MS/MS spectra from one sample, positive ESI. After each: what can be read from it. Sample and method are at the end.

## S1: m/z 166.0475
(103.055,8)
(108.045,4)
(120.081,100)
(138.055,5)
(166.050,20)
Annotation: Tentative composition C8H8NO3+. Eluted at 276 s.

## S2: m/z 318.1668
(70.066,12) [C4H8N+]
(72.081,21) [C4H10N+]
(84.045,7) [C4H6NO+]
(86.097,100) [C5H12N+]
(88.040,13) [C3H6NO2+]
(133.061,6) [C4H9N2O3+]
(141.103,9) [C7H13N2O+]
(156.102,8) [C8H14NO2+]
(171.027,8)
(171.149,6) [C9H19N2O+]
(183.112,13)
(201.124,69) [C9H17N2O3+]
(205.083,11) [C7H13N2O5+]
(219.097,6) [C8H15N2O5+ loss of C5H9NO]
(227.041,10)
(229.118,25) [C10H17N2O4+ loss of C3H7NO2]
(254.063,49)
(300.053,7)
Annotation: Tentatively Ile-Asp-Ala, CCC(C)C(N)C(=O)NC(CC(=O)O)C(=O)NC(C)C(=O)O or a related isomer (C13H23N3O6, [M+H]+). Class: Polypeptides. Eluted at 278 s.
Chance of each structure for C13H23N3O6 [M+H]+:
Ile-Asp-Ala, CCC(C)C(N)C(=O)NC(CC(=O)O)C(=O)NC(C)C(=O)O, p=0.39
Leu-Asp-Ala, CC(C)CC(N)C(=O)NC(CC(=O)O)C(=O)NC(C)C(=O)O, p=0.09
not listed, p=0.52

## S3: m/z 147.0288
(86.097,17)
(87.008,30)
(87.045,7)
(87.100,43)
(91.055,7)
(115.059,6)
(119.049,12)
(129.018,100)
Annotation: Precursor loses H2O to 129.018, C2H4O2 to 87.008. By mass alone: 129.018 C5H5O4+, 87.045 C4H7O2+, 87.008 C3H3O3+. Eluted at 281 s.

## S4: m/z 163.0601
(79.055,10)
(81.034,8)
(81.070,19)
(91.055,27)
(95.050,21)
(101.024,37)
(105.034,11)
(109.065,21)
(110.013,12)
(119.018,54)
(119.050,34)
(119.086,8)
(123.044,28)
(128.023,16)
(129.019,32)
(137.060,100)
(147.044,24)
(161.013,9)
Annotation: Tentative composition C6H11O5+. This scan alone may not settle the call. Much of the strong signal is not assigned to this ion. Eluted at 286 s.

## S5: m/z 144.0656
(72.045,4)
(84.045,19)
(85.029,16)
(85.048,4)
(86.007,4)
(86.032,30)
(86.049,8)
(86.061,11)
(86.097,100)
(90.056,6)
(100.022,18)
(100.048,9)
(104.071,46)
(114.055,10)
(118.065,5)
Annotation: Composition C6H10NO3+; not identified further. This scan alone may not settle the call. Much of the strong signal is not assigned to this ion. Eluted at 292 s.

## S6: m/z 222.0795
(74.024,14) [C2H4NO2+]
(86.061,9) [C4H8NO+]
(112.076,61) [C6H10NO+]
(114.067,12)
(121.066,13) [C8H9O+]
(124.040,27) [C6H6NO2+ loss of C2H10O2S]
(143.034,35) [C6H7O4+ loss of C2H9NS]
(158.081,100) [C7H12NO3+ loss of CH4OS]
(160.086,15)
(164.071,13)
(168.050,12)
(178.073,25)
(178.087,10)
(178.099,9)
(180.065,16)
(192.066,8)
(195.077,16)
(206.082,11)
Annotation: Tentative composition C8H16NO4S+. Eluted at 295 s.

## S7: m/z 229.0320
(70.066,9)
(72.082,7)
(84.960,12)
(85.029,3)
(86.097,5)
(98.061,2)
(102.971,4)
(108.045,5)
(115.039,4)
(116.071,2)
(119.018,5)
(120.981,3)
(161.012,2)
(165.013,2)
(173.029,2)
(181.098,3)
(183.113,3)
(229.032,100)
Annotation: By mass alone: 115.039 C5H7O3+, 108.045 C6H6NO+, 85.029 C4H5O2+. Eluted at 297 s.

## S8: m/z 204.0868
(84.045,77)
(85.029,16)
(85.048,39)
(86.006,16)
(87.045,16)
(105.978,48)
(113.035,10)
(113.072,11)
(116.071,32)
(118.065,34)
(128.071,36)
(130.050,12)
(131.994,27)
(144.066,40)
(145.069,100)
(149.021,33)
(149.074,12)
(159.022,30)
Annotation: Composition C8H14NO5+; not identified further. This scan alone may not settle the call. Eluted at 298 s.

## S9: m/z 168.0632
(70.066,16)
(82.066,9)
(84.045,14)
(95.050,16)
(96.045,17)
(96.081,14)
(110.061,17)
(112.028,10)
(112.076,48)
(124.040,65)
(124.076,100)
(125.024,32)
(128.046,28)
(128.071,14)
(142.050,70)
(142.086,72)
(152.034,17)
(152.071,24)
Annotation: Composition C6H11NNaO3+; not identified further. This ion alone may not settle the call. Eluted at 298 s.

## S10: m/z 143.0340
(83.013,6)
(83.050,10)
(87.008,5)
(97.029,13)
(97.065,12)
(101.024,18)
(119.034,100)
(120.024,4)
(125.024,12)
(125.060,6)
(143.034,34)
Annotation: Composition C6H7O4+; not identified further. Eluted at 301 s.

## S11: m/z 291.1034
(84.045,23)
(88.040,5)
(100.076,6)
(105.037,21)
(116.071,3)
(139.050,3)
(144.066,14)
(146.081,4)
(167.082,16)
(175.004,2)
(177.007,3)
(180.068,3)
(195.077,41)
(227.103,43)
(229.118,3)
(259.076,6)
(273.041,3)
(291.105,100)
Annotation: By mass alone: 88.040 C3H6NO2+, 84.045 C4H6NO+. Often a marker: 84.045 (glutamate or glutamine fragment); isomers are possible. Eluted at 302 s.

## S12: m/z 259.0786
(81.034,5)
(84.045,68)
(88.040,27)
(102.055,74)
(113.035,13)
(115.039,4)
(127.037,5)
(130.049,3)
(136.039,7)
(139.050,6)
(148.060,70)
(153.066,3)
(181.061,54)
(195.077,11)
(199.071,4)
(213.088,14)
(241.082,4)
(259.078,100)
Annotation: By mass alone: 113.035 C4H5N2O2+, 81.034 C5H5O+. Candidate ion formulas, none certain: C7H11N6O5+ 0.15. Eluted at 303 s.

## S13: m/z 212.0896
(70.066,24) [C4H8N+]
(71.069,10)
(86.061,7) [C4H8NO+]
(86.097,16) [C5H12N+]
(87.100,14)
(97.029,12) [C5H5O2+]
(97.102,6) [C7H13+]
(98.061,30) [C5H8NO+]
(161.012,8)
(166.084,100) [C7H13NNaO2+ loss of CH2O2]
(170.190,18)
(184.153,7)
(189.007,12)
(194.045,7)
(194.081,8)
(194.094,8)
(207.018,14)
(212.089,92) [C8H15NNaO4+ (precursor)]
Annotation: Tentative composition C8H15NNaO4+. This ion alone may not settle the call. Eluted at 306 s.

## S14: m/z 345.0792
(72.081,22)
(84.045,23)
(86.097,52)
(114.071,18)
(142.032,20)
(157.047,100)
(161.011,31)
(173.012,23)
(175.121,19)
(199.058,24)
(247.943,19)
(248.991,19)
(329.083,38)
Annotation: By mass alone: 86.097 C5H12N+, 72.081 C4H10N+. Often a marker: 86.097 (leucine or isoleucine immonium); isomers are possible. Eluted at 308 s.

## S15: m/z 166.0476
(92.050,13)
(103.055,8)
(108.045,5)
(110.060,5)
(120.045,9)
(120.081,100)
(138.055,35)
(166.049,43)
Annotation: Tentative composition C8H8NO3+. Eluted at 308 s.

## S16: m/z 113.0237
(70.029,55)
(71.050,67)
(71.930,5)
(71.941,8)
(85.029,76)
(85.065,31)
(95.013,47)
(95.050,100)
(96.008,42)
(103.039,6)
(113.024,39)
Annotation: C5H5O3+; most likely C5H4O3 as [M+H]+. No structure assigned. Eluted at 308 s.

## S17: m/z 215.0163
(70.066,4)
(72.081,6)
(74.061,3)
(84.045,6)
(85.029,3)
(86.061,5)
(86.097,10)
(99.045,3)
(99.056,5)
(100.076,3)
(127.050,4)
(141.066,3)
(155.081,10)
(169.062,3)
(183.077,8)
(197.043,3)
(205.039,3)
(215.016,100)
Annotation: By mass alone: 85.029 C4H5O2+. Eluted at 309 s.

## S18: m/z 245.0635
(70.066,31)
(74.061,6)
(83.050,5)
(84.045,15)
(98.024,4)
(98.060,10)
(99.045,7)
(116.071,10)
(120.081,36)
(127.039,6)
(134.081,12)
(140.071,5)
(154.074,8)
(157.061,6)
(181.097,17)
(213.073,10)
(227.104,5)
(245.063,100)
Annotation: By mass alone: 140.071 C7H10NO2+, 99.045 C5H7O2+, 98.060 C5H8NO+, 98.024 C4H4NO2+, 84.045 C4H6NO+, 83.050 C5H7O+, 74.061 C3H8NO+, 70.066 C4H8N+. Often a marker: 84.045 (glutamate or glutamine fragment), 70.066 (proline immonium); isomers are possible. Eluted at 309 s.

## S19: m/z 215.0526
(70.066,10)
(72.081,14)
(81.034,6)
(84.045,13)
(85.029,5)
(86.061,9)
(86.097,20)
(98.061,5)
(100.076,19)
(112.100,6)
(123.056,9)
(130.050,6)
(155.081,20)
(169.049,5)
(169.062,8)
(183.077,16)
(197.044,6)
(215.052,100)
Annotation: Precursor loses H2O to 197.044. By mass alone: 169.062 C7H9N2O3+, 123.056 C6H7N2O+, 85.029 C4H5O2+, 84.045 C4H6NO+. Often a marker: 84.045 (glutamate or glutamine fragment); isomers are possible. Eluted at 312 s.

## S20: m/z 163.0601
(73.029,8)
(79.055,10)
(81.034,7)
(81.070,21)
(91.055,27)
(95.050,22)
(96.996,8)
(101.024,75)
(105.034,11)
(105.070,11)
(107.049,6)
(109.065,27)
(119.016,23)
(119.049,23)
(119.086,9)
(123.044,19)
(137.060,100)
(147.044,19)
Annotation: Composition C6H11O5+; not identified further. This scan alone may not settle the call. Much of the strong signal is not assigned to this ion. Eluted at 313 s.

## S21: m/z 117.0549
(71.050,21) [C4H7O+ loss of CH2O2]
(73.029,4) [C3H5O2+ loss of C2H4O]
(85.029,100) [C4H5O2+ loss of CH4O]
(99.045,13) [C5H7O2+ loss of H2O]
(117.055,19) [C5H9O3+ (precursor)]
Annotation: C5H9O3+; most likely C5H8O3 as [M+H]+. No structure assigned. Eluted at 314 s.

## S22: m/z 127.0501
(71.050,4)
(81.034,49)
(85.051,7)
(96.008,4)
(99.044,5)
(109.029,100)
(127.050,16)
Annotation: C5H7N2O2+; most likely C5H6N2O2 as [M+H]+. No structure assigned. Eluted at 314 s.

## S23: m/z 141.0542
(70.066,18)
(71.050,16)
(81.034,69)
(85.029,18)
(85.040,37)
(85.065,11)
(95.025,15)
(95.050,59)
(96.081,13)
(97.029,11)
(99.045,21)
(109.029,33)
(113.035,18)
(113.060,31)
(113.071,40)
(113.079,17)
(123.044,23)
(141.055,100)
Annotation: Precursor loses CO to 113.060, CH4O to 109.029, CH2O2 to 95.050, C2H4O2 to 81.034. By mass alone: 123.044 C7H7O2+, 113.060 C6H9O2+, 113.035 C4H5N2O2+, 109.029 C6H5O2+, 99.045 C5H7O2+, 97.029 C5H5O2+, 95.050 C6H7O+, 95.025 C4H3N2O+, 85.065 C5H9O+, 85.040 C3H5N2O+, 85.029 C4H5O2+, 81.034 C5H5O+, 71.050 C4H7O+. Eluted at 314 s.

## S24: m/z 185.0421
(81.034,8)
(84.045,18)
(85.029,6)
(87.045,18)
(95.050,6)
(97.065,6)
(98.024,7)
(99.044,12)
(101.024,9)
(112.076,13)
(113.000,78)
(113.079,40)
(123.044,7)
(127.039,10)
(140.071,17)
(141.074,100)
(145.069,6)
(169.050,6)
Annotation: Composition C6H10NaO5+; not identified further. This ion alone may not settle the call. Much of the strong signal is not assigned to this ion. Eluted at 315 s.

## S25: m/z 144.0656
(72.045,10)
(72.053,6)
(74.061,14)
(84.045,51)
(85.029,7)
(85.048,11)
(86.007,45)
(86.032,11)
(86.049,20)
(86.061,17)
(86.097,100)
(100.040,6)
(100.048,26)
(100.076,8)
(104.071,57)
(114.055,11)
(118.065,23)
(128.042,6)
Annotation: Composition C6H10NO3+; not identified further. This scan alone may not settle the call. Much of the strong signal is not assigned to this ion. Eluted at 316 s.

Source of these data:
Species named by the depositors: Streptomyces
Mass spectrometer: Q Exactive
This injection: genotype: wild type; extract: methanol
Study: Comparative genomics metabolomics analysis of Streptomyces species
